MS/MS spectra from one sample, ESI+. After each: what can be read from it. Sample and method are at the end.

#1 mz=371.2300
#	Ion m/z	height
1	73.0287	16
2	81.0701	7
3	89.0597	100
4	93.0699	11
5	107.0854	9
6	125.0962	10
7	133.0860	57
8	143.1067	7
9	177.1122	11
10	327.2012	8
Low-mass fragments fit 143.1067 C8H15O2+, 133.0860 C6H13O3+, 125.0962 C8H13O+, 107.0854 C8H11+, 93.0699 C7H9+, 89.0597 C4H9O2+, 81.0701 C6H9+, 73.0287 C3H5O2+. Possible markers: 133.0860 (polyethylene glycol unit), 89.0597 (polyethylene glycol unit). No confident formula. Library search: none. It comes off at 236 s.

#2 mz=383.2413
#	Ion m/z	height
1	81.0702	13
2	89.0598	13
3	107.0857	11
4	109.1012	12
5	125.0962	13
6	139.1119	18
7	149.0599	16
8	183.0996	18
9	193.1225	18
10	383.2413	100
Tentative composition C21H35O6+. A better scan would help confirm this. Confidence 0.73. It comes off at 237 s.
Peak formulas, by exact mass: m/z 383.2413 precursor; m/z 193.1225 C12H17O2+; m/z 149.0599 C9H9O2+; m/z 139.1119 C9H15O+; m/z 125.0962 C8H13O+; m/z 109.1012 C8H13+; m/z 107.0857 C8H11+; m/z 81.0702 C6H9+

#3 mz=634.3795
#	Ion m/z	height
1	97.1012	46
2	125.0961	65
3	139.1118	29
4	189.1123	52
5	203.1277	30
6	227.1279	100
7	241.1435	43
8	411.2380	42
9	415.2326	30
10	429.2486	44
Tentative composition C31H56NO12+. It comes off at 238 s.
Peak formulas, by exact mass: m/z 429.2486 C22H37O8+; m/z 415.2326 C21H35O8+; m/z 411.2380 C22H35O7+; m/z 241.1435 C13H21O4+; m/z 227.1279 C12H19O4+; m/z 203.1277 C10H19O4+; m/z 189.1123 C9H17O4+; m/z 139.1118 C9H15O+; m/z 125.0961 C8H13O+; m/z 97.1012 C7H13+

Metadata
Source given for the study: environmental samples
MS platform: Q Exactive
Preparation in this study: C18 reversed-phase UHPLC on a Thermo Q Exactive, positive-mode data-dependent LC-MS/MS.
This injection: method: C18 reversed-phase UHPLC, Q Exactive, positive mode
Project: EMP 500 Metabolomics
Keywords: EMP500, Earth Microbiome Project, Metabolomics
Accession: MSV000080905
